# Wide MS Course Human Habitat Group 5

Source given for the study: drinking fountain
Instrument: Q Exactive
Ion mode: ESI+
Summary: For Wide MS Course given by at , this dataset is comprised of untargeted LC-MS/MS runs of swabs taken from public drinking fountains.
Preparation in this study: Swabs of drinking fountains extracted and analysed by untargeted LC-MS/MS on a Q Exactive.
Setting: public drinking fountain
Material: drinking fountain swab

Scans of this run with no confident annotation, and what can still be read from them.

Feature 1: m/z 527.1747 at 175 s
strong (>30%): 181.049 [C9H9O4+]
medium (5-30%): 153.054 [C8H9O3+] 182.053 185.081 [C9H13O4+] 199.060 [C9H11O5+] 325.091 [C15H17O8+]
weak (<5%): 81.034 85.029 109.029 125.060 140.047 154.062 155.070 171.065 186.084 275.091 326.094 343.102
Tentatively COc1cc(C(=O)OCC2OC(Oc3cc(OC)c(OC)c(OC)c3)C(O)C(O)C2O)cc(OC)c1O or a related isomer (C24H30O13, [M+H]+). Confidence 0.53.
Structure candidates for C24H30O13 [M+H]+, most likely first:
- COc1cc(C(=O)OCC2OC(Oc3cc(OC)c(OC)c(OC)c3)C(O)C(O)C2O)cc(OC)c1O 12%
- COc1cc(OC)c(OC2OC(COC(=O)c3cc(OC)c(O)c(OC)c3)C(O)C(O)C2O)c(OC)c1 (in silico) 4%
- other 84%

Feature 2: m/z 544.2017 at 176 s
strong (>30%): 181.049 [C9H9O4+]
medium (5-30%): 153.054 [C8H9O3+] 182.053 185.081 [C9H13O4+] 199.060 [C9H11O5+] 325.091 [C15H17O8+]
weak (<5%): 81.034 109.029 125.060 140.047 155.070 [C8H11O3+] 165.091 171.065 186.084 326.095 343.102 [C15H19O9+]
Tentatively COc1cc(C(=O)OCC2OC(Oc3cc(OC)c(OC)c(OC)c3)C(O)C(O)C2O)cc(OC)c1O or a related isomer (C24H30O13, [M+NH4]+). Class: Tannins. Confidence 0.53.
Structure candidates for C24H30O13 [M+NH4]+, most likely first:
- COc1cc(C(=O)OCC2OC(Oc3cc(OC)c(OC)c(OC)c3)C(O)C(O)C2O)cc(OC)c1O 38%
- other 62%

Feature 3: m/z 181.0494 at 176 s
strong (>30%): 181.049 [C9H9O4+ precursor]
medium (5-30%): 85.029 [C4H5O2+] 95.050 [C6H7O+] 171.065
weak (<5%): 79.055 [C6H7+] 82.042 93.034 [C6H5O+] 93.070 [C7H9+] 95.086 97.065 [C6H9O+] 99.044 [C5H7O2+] 100.076 107.086 108.021 110.036 [C6H6O2+•] 111.044 [C6H7O2+] 113.964 121.101 123.044 [C7H7O2+] 123.080 125.060 [C7H9O2+] 138.031 [C7H6O3+•] 142.026 153.054 [C8H9O3+] 155.070 156.138 163.111 172.068
The ion is C9H9O4+. May be an in-source fragment. Confidence 1.00.

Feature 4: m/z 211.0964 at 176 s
strong (>30%): 105.034 [C7H5O+ benzoyl] 149.059 [C9H9O2+ from *CCOC(=O)c1ccccc1]
medium (5-30%): 106.037 150.063
weak (<5%): 95.049 95.086 99.044
[M+H]+ of C11H14O4, probably 2-(2-Hydroxyethoxy)ethyl benzoate, O=C(OCCOCCO)c1ccccc1. Class: Benzene and substituted derivatives. Confidence 0.76.
Structure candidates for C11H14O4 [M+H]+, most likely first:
- 2-(2-Hydroxyethoxy)ethyl benzoate, O=C(OCCOCCO)c1ccccc1 76%
- other 24%

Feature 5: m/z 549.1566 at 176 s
strong (>30%): 549.156 [C24H30NaO13+ precursor]
medium (5-30%): 181.049 [C9H9O4+]
weak (<5%): 95.050 [C6H7O+] 99.045 [C5H7O2+] 107.086 [C8H11+] 109.065 [C7H9O+] 123.045 123.081 125.096 137.060 [C8H9O2+] 143.108 149.098 161.098 165.091 [C10H13O2+] 182.053 189.127 [C13H17O+] 191.034 [C10H7O4+] 192.042 199.060 [C9H11O5+] 206.055 207.063 [C9H12NaO4+] 207.101 [C12H15O3+] 207.138 [C13H19O2+] 220.034 [C9H9NaO5+•] 221.044 [C11H9O5+] 365.084 [C15H18NaO9+] 369.171 [C22H25O5+] 534.132
Tentatively COc1cc(C(=O)OCC2OC(Oc3cc(OC)c(OC)c(OC)c3)C(O)C(O)C2O)cc(OC)c1O or a related isomer (C24H30O13, [M+Na]+). Class: Tannins. Confidence 0.52.
Structure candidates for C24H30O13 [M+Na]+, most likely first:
- COc1cc(C(=O)OCC2OC(Oc3cc(OC)c(OC)c(OC)c3)C(O)C(O)C2O)cc(OC)c1O 19%
- COc1cc(OC)c(OC2OC(COC(=O)c3cc(OC)c(O)c(OC)c3)C(O)C(O)C2O)c(OC)c1 (in silico) 3%
- other 78%

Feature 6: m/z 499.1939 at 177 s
strong (>30%): 499.193 [C25H32NaO9+ precursor]
medium (5-30%): 181.049 [C9H9O4+]
weak (<5%): 95.050 [C6H7O+] 95.086 [C7H11+] 97.066 99.044 [C5H7O2+] 107.086 [C8H11+] 109.065 [C7H9O+] 111.081 [C7H11O+] 123.044 [C7H7O2+] 123.081 125.096 127.075 [C7H11O2+] 135.080 137.060 [C8H9O2+] 139.039 [C7H7O3+] 149.098 151.039 [C8H7O3+] 152.043 153.055 [C8H9O3+] 161.060 [C10H9O2+] 165.091 [C10H13O2+] 167.070 [C9H11O3+] 182.053 185.081 [C9H13O4+] 193.085 [C11H13O3+] 233.079 [C11H14NaO4+] 271.100
Tentatively O=C(CCc1ccc(O)cc1)CC(CCc1ccc(O)cc1)OC1OC(CO)C(O)C(O)C1O or a related isomer (C25H32O9, [M+Na]+). Class: Diarylheptanoids. Another ion of the same compound would help confirm this. Confidence 0.68.

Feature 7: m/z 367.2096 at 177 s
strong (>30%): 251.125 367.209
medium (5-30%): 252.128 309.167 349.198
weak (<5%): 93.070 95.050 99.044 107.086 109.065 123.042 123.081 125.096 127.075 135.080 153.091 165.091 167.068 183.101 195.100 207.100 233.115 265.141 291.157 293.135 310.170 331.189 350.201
Probably not a sample metabolite as such: magnesium adduct ion, MgC16H36O5Cl+. Confidence 0.67.

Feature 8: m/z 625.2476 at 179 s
strong (>30%): 181.049 [C9H9O4+]
medium (5-30%): 182.053 199.060 [C9H11O5+] 265.143 [C15H21O4+]
weak (<5%): 81.034 85.029 95.050 109.029 111.044 140.047 151.039 155.070 [C8H11O3+] 171.065 175.075 184.073 193.086 199.111 217.122 247.132 266.146 325.091 343.102 [C15H19O9+]
Tentatively COc1cc(C(=O)OCC2OC(OC3CC4(C)COC(C)(C3)C4(O)C=CC(C)=CC(=O)O)C(O)C(O)C2O)cc(OC)c1O or a related isomer (C30H40O14, [M+H]+). Confidence 0.64.
Structure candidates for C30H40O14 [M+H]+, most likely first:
- COc1cc(C(=O)OCC2OC(OC3CC4(C)COC(C)(C3)C4(O)C=CC(C)=CC(=O)O)C(O)C(O)C2O)cc(OC)c1O 64%
- other 36%

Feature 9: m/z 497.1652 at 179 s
strong (>30%): 151.039 [C8H7O3+]
medium (5-30%): 152.042 153.055 [C8H9O3+] 169.049 [C8H9O4+] 185.081 [C9H13O4+] 295.081 [C14H15O7+]
weak (<5%): 81.034 85.029 97.029 99.044 107.049 109.029 111.044 125.060 [C7H9O2+] 127.039 154.062 170.053 181.049 186.084 253.070 275.091 289.140 296.084 313.091 447.346
Tentatively COc1cc(C(=O)OCC2OC(Oc3cc(OC)c(OC)c(OC)c3)C(O)C(O)C2O)ccc1O or a related isomer (C23H28O12, [M+H]+). Class: Tannins. Confidence 0.53.
Structure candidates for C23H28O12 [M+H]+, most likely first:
- COc1cc(C(=O)OCC2OC(Oc3cc(OC)c(OC)c(OC)c3)C(O)C(O)C2O)ccc1O 53%
- other 47%

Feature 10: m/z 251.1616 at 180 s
strong (>30%): 251.161 [C13H24NaO3+ precursor]
medium (5-30%): 81.070 [C6H9+] 93.070 [C7H9+] 95.050 [C6H7O+] 95.086 [C7H11+] 99.044 [C5H7O2+] 105.034 107.086 [C8H11+] 109.065 [C7H9O+] 133.101 [C10H13+] 175.112 217.122 233.153
weak (<5%): 85.065 [C5H9O+] 97.065 [C6H9O+] 105.070 [C8H9+] 109.101 [C8H13+] 119.086 [C9H11+] 121.065 [C8H9O+] 121.101 123.081 125.096 135.080 145.101 [C11H13+] 147.117 [C11H15+] 189.127 230.070 235.133
Ion formula probably C13H24NaO3+. Confidence 0.58.

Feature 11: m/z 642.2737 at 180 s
strong (>30%): 181.049 [C9H9O4+]
medium (5-30%): 182.053 199.060 [C9H11O5+] 265.143 [C15H21O4+] 343.102 [C15H19O9+]
weak (<5%): 81.034 85.029 95.050 109.029 111.044 127.039 137.060 140.046 151.039 155.070 161.096 165.093 175.075 184.073 187.112 189.091 193.086 217.122 247.133 266.146 325.091 [C15H17O8+] 344.105 447.346
Tentatively COc1cc(C(=O)OCC2OC(OC3CC4(C)COC(C)(C3)C4(O)C=CC(C)=CC(=O)O)C(O)C(O)C2O)cc(OC)c1O or a related isomer (C30H40O14, [M+NH4]+). Confidence 0.57.
Structure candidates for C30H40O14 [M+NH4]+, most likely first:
- COc1cc(C(=O)OCC2OC(OC3CC4(C)COC(C)(C3)C4(O)C=CC(C)=CC(=O)O)C(O)C(O)C2O)cc(OC)c1O 57%
- other 43%

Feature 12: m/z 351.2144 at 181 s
strong (>30%): 351.214 [C18H32NaO5+ precursor]
medium (5-30%): 293.171 [C15H26NaO4+]
weak (<5%): 93.070 [C7H9+] 95.050 [C6H7O+] 95.086 [C7H11+] 99.044 [C5H7O2+] 107.086 [C8H11+] 109.029 [C6H5O2+] 109.065 [C7H9O+] 121.101 123.080 125.096 135.080 145.101 [C11H13+] 149.096 [C10H13O+] 163.112 [C11H15O+] 165.091 [C10H13O2+] 167.069 181.049 207.136 [C11H20NaO2+] 235.094 [C11H16NaO4+] 251.125 [C12H20NaO4+] 293.141 294.180 333.170 333.203 [C18H30NaO4+] 334.212 335.181
Ion C18H32NaO5+, likely [M+Na]+ of C18H32O5; structure open. This scan alone may not settle the call. Confidence 0.81.
Structure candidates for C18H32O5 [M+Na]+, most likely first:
- 12-(5-ethyloxolan-2-yl)-7,12-dihydroxydodec-9-enoic acid, CCC1CCC(C(O)CC=CCC(O)CCCCCC(=O)O)O1 11%
- CCC(O)C1CC(O)C(CC=CCCCCCCCC(=O)O)O1 4%
- other 85%

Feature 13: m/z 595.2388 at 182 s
strong (>30%): 151.039 [C8H7O3+]
medium (5-30%): 152.042 169.049 [C8H9O4+] 265.143 [C15H21O4+] 295.081 [C14H15O7+] 313.091 [C14H17O8+]
weak (<5%): 81.034 85.029 95.050 97.029 109.029 111.044 [C6H7O2+] 123.044 125.060 127.039 139.039 145.086 159.117 170.053 175.075 181.049 184.073 187.112 193.086 [C11H13O3+] 199.111 217.122 247.133 [C15H19O3+] 266.147
Ion formula probably C29H39O13+. Confidence 0.81.

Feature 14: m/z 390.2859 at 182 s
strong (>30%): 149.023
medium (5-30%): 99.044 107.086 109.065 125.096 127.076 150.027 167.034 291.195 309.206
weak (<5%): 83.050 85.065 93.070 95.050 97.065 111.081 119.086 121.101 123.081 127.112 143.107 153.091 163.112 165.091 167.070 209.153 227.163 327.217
By mass alone: 127.076 C7H11O2+, 109.065 C7H9O+, 107.086 C8H11+, 99.044 C5H7O2+. No confident formula. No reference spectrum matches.

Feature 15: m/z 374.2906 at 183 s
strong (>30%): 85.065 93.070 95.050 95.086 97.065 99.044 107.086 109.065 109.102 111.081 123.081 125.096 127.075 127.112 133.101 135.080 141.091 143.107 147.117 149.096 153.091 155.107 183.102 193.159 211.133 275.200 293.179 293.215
By mass alone: 155.107 C9H15O2+, 149.096 C10H13O+, 147.117 C11H15+, 143.107 C8H15O2+, 141.091 C8H13O2+, 133.101 C10H13+, 127.112 C8H15O+, 127.075 C7H11O2+, 111.081 C7H11O+, 109.102 C8H13+, 109.065 C7H9O+, 107.086 C8H11+, 99.044 C5H7O2+, 97.065 C6H9O+, 95.086 C7H11+, 95.050 C6H7O+, 93.070 C7H9+, 85.065 C5H9O+. Tentative formulas, best first: C20H40NO5+ 0.50. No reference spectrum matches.

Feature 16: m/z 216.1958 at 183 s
strong (>30%): 216.196 [C12H26NO2+ precursor]
medium (5-30%): 104.071 [C4H10NO2+] 113.096 [C7H13O+] 141.091
weak (<5%): 79.055 81.071 [C6H9+] 93.070 95.086 [C7H11+] 97.065 102.055 105.075 107.086 123.081 135.117 [C10H15+] 137.060 152.143 [C10H18N+] 153.128 157.101 159.117 187.075 198.149 199.150 201.112
Ion formula probably C12H26NO2+. Confidence 0.63.

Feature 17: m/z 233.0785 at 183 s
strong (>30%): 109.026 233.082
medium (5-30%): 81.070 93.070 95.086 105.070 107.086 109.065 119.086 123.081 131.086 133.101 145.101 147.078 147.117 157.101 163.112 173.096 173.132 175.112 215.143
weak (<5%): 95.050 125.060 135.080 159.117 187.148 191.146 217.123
Precursor loses C3H2O3 to 147.078. By mass alone: 133.101 C10H13+, 131.086 C10H11+, 125.060 C7H9O2+, 119.086 C9H11+, 109.065 C7H9O+, 107.086 C8H11+, 105.070 C8H9+, 95.086 C7H11+, 95.050 C6H7O+, 93.070 C7H9+, 81.070 C6H9+. No confident formula. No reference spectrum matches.

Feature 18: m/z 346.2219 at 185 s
strong (>30%): 99.044 [C5H7O2+] 107.086 [C8H11+] 123.081 125.060 [C7H9O2+] 125.096 143.107 [C8H15O2+] 155.107 [C9H15O2+] 176.118
medium (5-30%): 81.070 [C6H9+] 85.065 [C5H9O+] 91.055 [C7H7+] 93.070 [C7H9+] 95.050 [C6H7O+] 95.086 [C7H11+] 97.065 [C6H9O+] 97.102 [C7H13+] 99.081 [C6H11O+] 109.065 [C7H9O+] 127.075 [C7H11O2+] 127.112 [C8H15O+] 130.123 137.060 [C8H9O2+] 153.091 [C9H13O2+] 220.108 225.112 275.205 293.215 311.190
Ion formula probably C17H32NO6+. Confidence 0.74.

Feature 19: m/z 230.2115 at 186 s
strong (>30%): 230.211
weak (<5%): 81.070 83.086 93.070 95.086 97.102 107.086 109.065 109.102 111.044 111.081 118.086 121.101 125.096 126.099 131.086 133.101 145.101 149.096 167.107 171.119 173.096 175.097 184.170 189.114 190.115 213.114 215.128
Ion formula probably C13H28NO2+.
